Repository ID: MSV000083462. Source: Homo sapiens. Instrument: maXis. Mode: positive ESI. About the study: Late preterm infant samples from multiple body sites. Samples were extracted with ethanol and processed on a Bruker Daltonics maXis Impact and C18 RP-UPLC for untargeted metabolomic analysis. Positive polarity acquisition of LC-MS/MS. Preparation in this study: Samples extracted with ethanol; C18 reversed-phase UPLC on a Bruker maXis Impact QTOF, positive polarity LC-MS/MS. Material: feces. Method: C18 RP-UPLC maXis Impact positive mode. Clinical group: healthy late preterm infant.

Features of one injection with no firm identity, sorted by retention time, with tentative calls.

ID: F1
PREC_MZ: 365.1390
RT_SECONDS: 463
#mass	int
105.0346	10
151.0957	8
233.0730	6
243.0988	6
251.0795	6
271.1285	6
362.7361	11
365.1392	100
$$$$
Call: Ion formula probably C20H22NaO5+. This scan alone may not settle the call.

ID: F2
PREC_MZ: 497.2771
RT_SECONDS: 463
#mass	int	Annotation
89.0616	2	C4H9O2+
133.0867	5	C6H13O3+
151.0400	1	C8H7O3+
151.0976	1	C6H15O4+
177.1115	2	C8H17O4+
187.0246	1	C7H7O6+
195.1262	1
211.0595	1
261.1110	1
283.1768	3	C12H27O7+
285.0673	1
293.1381	1	C14H22NaO5+
295.1611	1
367.1418	3
367.2156	2	C20H31O6+ (loss of C4H11NaO3)
368.2211	1
385.1499	2	C16H26NaO9+ (loss of C8H16)
395.2078	5
396.2124	2
423.1998	2	C20H32NaO8+ (loss of C4H10O)
437.2543	1
441.2141	13	C20H34NaO9+ (loss of C4H8)
441.3121	1
442.2172	4
443.2166	1
443.3427	1
459.3001	1
479.3979	1
480.3978	1
494.5747	1
495.3630	1
495.5744	1
497.2767	100	C24H42NaO9+ (precursor)
$$$$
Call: Ion formula probably C24H42NaO9+. This scan alone may not settle the call. Confidence 0.70.

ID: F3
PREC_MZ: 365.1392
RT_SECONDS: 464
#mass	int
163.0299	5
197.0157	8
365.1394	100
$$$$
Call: Ion formula probably C20H22NaO5+. This scan alone may not settle the call.

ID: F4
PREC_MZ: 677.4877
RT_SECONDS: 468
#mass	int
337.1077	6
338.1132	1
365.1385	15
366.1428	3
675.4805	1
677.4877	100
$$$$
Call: Ion formula probably C34H70NaO11+. This ion alone may not settle the call.

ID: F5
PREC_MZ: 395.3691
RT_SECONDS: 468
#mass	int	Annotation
81.0708	17	C6H9+
89.0609	36
91.0539	13	C7H7+
93.0720	9
95.0866	35	C7H11+
98.9851	11
105.0712	31	C8H9+
107.0858	17	C8H11+
109.1035	15
111.1178	9	C8H15+
117.0712	9	C9H9+
119.0875	13	C9H11+
121.1026	13	C9H13+
123.1183	10	C9H15+
131.0861	35	C10H11+
133.0997	44	C10H13+
135.1154	15	C10H15+
137.1341	11	C10H17+
143.0876	10	C11H11+
144.0929	10
145.1023	100	C11H13+
146.1057	20
147.1175	49	C11H15+
151.0979	9
157.1030	28	C12H13+
159.1188	73	C12H15+
161.1330	24	C12H17+
163.1475	10	C12H19+
171.1177	9	C13H15+
173.1341	29	C13H17+
185.1352	13
195.1236	25
199.1505	23	C15H19+ (loss of C14H28)
213.1655	15	C16H21+ (loss of C13H26)
241.1961	14	C18H25+ (loss of C11H22)
395.3716	63	C29H47+ (precursor)
$$$$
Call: Likely formula C29H50O2 ([M+H-2H2O]+, ion C29H47+). Class: Steroids and steroid derivatives. Confidence 0.89.

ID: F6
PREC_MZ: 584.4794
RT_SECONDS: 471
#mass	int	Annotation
71.0872	4	C5H11+
85.1022	9	C6H13+
87.0463	4
89.0608	58	C4H9O2+
97.1030	5	C7H13+
99.1188	11	C7H15+
113.1332	3
117.0911	6	C6H13O2+
127.1460	5
131.0708	4
133.0868	100	C6H13O3+
134.0895	7
141.1641	9	C10H21+
155.1819	4
177.1138	53	C8H17O4+
178.1164	4
197.2280	13	C14H29+
198.2337	3
221.1404	10	C10H21O5+
241.2562	3
265.1672	6
267.1605	4	C15H23O4+
270.3156	8	C18H40N+
271.3216	3
283.1781	9
285.2816	5	C18H37O2+
327.2015	5	C14H31O8+
329.3059	6
337.1130	5
371.2303	24	C16H35O9+
372.2367	6
567.4536	24	C30H63O9+ (loss of NH3)
568.4605	11
581.3831	3
581.4213	4
584.4780	11	C30H66NO9+ (precursor)
$$$$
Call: Ion formula probably C30H66NO9+. This scan alone may not settle the call. Confidence 0.77.
Chance of each structure for C30H62O9 [M+NH4]+: CCCCCCCCCCCCCCOCCOCCOCCOCCOCCOCCOCCOCCO (0.42); something else (0.58)

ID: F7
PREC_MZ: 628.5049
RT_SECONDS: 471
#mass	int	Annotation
85.1034	15
89.0615	51	C4H9O2+
99.1197	3
113.1338	6	C8H17+
117.0929	4
127.1500	9	C9H19+
133.0870	100	C6H13O3+
134.0915	7
141.1650	8	C10H21+
149.0616	4
155.1826	3
177.1134	46	C8H17O4+
178.1160	5
197.2289	13	C14H29+
221.1390	8	C10H21O5+
241.2554	4	C16H33O+
265.1642	5	C12H25O6+
283.1744	5	C12H27O7+
325.2026	26	C18H29O5+
327.2006	4	C14H31O8+
329.3058	5	C20H41O3+
337.1060	4
371.2318	3
407.0582	5
409.1265	5
415.2589	17	C18H39O10+
416.2565	3
567.4440	4	C30H63O9+ (loss of C2H7NO)
611.4291	3
611.4780	28	C32H67O10+ (loss of NH3)
612.4814	9
625.4085	4
626.0257	4
626.3511	5
626.3972	4
628.5054	16	C32H70NO10+ (precursor)
$$$$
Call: Ion formula probably C32H70NO10+. This scan alone may not settle the call. Confidence 0.60.
Chance of each structure for C32H66O10 [M+NH4]+: CCCCCCCCCCCCCCOCCOCCOCCOCCOCCOCCOCCOCCOCCO (0.26); CCCCCCCCOCCOCCOCCOCCOCCOCCOCCOCCOCCOCCCCCC (0.03); CCCCCCCOCCOCCOCCOCCOCCOCCOCCOCCOCCOCCCCCCC (0.03); something else (0.68)

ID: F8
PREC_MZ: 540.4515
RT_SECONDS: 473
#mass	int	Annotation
71.0869	10	C5H11+
85.1019	14	C6H13+
87.0442	3
89.0607	55
90.0645	4
97.0981	3
99.1168	3
113.1309	4
117.0913	10	C6H13O2+
125.1338	3
127.1509	7
133.0868	100
134.0909	6
141.1649	5	C10H21+
175.1322	3
177.1141	37
178.1143	5
195.1263	3
197.2265	11	C14H29+
221.1414	7
239.1494	7	C10H23O6+
241.2546	6	C16H33O+
283.1801	4
285.2827	4	C18H37O2+
313.2024	3
327.2059	33
328.2091	11
329.3076	6
447.2950	3
481.3701	4
505.3452	4
523.4296	15
524.4290	9
540.4496	6	C28H62NO8+ (precursor)
$$$$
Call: [M+NH4]+ of C28H58O8; a weak lead is CCCCCCCCCCCCCCOCCOCCOCCOCCOCCOCCOCCO or something close to it. This scan alone may not settle the call. Confidence 0.60.
Chance of each structure for C28H58O8 [M+NH4]+: CCCCCCCCCCCCCCOCCOCCOCCOCCOCCOCCOCCO (0.60); something else (0.40)

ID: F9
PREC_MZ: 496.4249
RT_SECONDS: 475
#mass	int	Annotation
85.1015	11	C6H13+
89.0606	83
109.1016	7	C8H13+
111.1171	8	C8H15+
113.1326	10	C8H17+
133.0866	100
177.1149	21
178.1205	7
195.1230	9	C8H19O5+
197.2274	10	C14H29+
221.1398	7
239.1497	11	C10H23O6+
261.1079	8
283.1758	43	C12H27O7+
479.3980	29	C26H55O7+ (loss of NH3)
493.3313	8
494.5702	32
$$$$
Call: Ion formula probably C26H58NO7+. This scan alone may not settle the call. Confidence 0.90.

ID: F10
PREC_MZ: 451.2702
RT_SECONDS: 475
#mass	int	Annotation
85.1036	9
89.0618	25	C4H9O2+
133.0867	50	C6H13O3+
151.1005	7
177.1130	21	C8H17O4+
195.1207	7
239.1519	37	C10H23O6+
337.1060	8
435.3735	7
448.2823	5
451.2687	100	C23H40NaO7+ (precursor)
$$$$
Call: Ion formula probably C23H40NaO7+. This ion alone may not settle the call. Confidence 0.65.

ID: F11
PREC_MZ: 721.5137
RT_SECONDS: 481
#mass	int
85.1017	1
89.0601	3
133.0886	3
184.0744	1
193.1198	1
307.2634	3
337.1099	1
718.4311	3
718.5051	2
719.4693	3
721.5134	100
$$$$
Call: Ion formula probably C36H74NaO12+. This ion alone may not settle the call.

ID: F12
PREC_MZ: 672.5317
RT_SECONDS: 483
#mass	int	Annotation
71.0795	12
85.1021	16	C6H13+
89.0602	56	C4H9O2+
133.0871	100	C6H13O3+
141.1676	12
149.0572	18
163.0746	17	C10H11O2+
175.0940	15
177.1123	60	C8H17O4+
365.1451	12
367.1478	14
655.4987	18	C34H71O11+ (loss of NH3)
669.3546	18
669.4218	13
669.4567	22
670.3691	16
$$$$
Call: Likely formula C34H70O11 ([M+NH4]+, ion C34H74NO11+). This scan alone may not settle the call. Confidence 0.85.
Chance of each structure for C34H70O11 [M+NH4]+: CCCCCCCCCCCCCCOCCOCCOCCOCCOCCOCCOCCOCCOCCOCCO (0.36); something else (0.64)

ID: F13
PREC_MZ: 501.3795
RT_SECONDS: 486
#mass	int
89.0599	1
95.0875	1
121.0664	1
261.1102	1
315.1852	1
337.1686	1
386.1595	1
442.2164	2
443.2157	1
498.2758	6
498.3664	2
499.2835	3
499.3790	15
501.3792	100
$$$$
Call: Ion formula probably C26H54NaO7+. This ion alone may not settle the call.

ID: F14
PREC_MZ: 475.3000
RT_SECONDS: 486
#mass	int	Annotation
93.0727	3
109.1032	3
113.0244	3
135.1203	3
139.0045	3
145.0874	7
147.1175	7	C11H15+
148.1198	3
149.1329	4
157.0117	2
185.0067	3
213.0051	3
217.1597	4	C15H21O+
231.0161	3
241.0823	2
251.0480	78
252.0500	9
253.0525	2
307.1114	100	C16H20O4P+ (loss of C12H24)
308.1137	17
309.1200	2
325.1221	2
363.1751	93	C20H28O4P+ (loss of C8H16)
364.1770	24
365.1752	2
419.2373	9	C24H36O4P+ (loss of C4H8)
472.3337	11
472.3700	10
473.2733	2
473.3446	7
$$$$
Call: Likely formula C28H43O4P ([M+H]+, ion C28H44O4P+). Confidence 0.88.
Chance of each structure for C28H43O4P [M+H]+: bis(2,4-ditert-butylphenyl) hydrogen phosphate, CC(C)(C)c1ccc(OP(=O)(O)Oc2ccc(C(C)(C)C)cc2C(C)(C)C)c(C(C)(C)C)c1 (0.30); bis(2,6-ditert-butylphenyl) hydrogen phosphate, CC(C)(C)c1cccc(C(C)(C)C)c1OP(=O)(O)Oc1c(C(C)(C)C)cccc1C(C)(C)C (0.07); CC(C)(C)CC(C)(C)c1ccc(OP(=O)(O)Oc2ccc(C(C)(C)CC(C)(C)C)cc2)cc1 (0.04); bis(3,5-ditert-butylphenyl) hydrogen phosphate, CC(C)(C)c1cc(OP(=O)(O)Oc2cc(C(C)(C)C)cc(C(C)(C)C)c2)cc(C(C)(C)C)c1 (0.03); something else (0.56)

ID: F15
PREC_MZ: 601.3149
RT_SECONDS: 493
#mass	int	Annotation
159.0177	1
177.0291	3	C4H11NaO4P+
179.0683	13	C8H12NaO3+
180.0706	1
197.0790	1
213.0299	1
215.0450	1
231.0414	1
241.0253	1
259.0353	16
260.0384	1
287.1048	1
315.0981	38
316.1010	5
369.1089	1
371.1248	1
397.1046	1
415.1172	1
425.1732	1
427.1864	1
443.1821	4	C19H33NaO8P+ (loss of C9H18O2)
444.1848	1
445.1972	2
471.1771	9	C20H33NaO9P+ (loss of C8H18O)
472.1804	2
489.1878	1
499.2477	12
500.2518	2
501.2631	5
502.2639	1
527.2408	17	C24H41NaO9P+ (loss of C4H10O)
528.2441	4
545.2519	16	C24H43NaO10P+ (loss of C4H8)
546.2541	4
547.2589	1
601.3154	100	C28H51NaO10P+ (precursor)
$$$$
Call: Likely formula C28H51O10P ([M+Na]+, ion C28H51NaO10P+). This scan alone may not settle the call. Confidence 0.78.

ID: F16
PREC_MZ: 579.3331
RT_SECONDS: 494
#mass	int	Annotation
145.0051	2
152.9956	7	C3H6O5P+
162.9797	7	C4H4O5P+
180.9903	46	C4H6O6P+
191.0105	3
199.0017	9
216.9903	8	C7H6O6P+
219.0059	8
235.0010	34
236.0038	2
237.0532	9
244.9856	19	C8H6O7P+
245.9896	2
262.9961	100
263.9997	9
275.0688	3
281.0066	4
291.0641	4
293.1154	3
319.0591	14
320.0631	2
337.0706	3
375.1227	5
393.1329	5	C16H26O9P+ (loss of C12H26O)
449.1957	7	C20H34O9P+ (loss of C8H18O)
$$$$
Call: Likely formula C28H51O10P ([M+H]+, ion C28H52O10P+). This scan alone may not settle the call. Confidence 0.77.
Chance of each structure for C28H51O10P [M+H]+: CCCCOC(=O)CC(C(=O)OCCCC)P(=O)(OCCCC)C(CC(=O)OCCCC)C(=O)OCCCC (in silico) (0.13); something else (0.87)
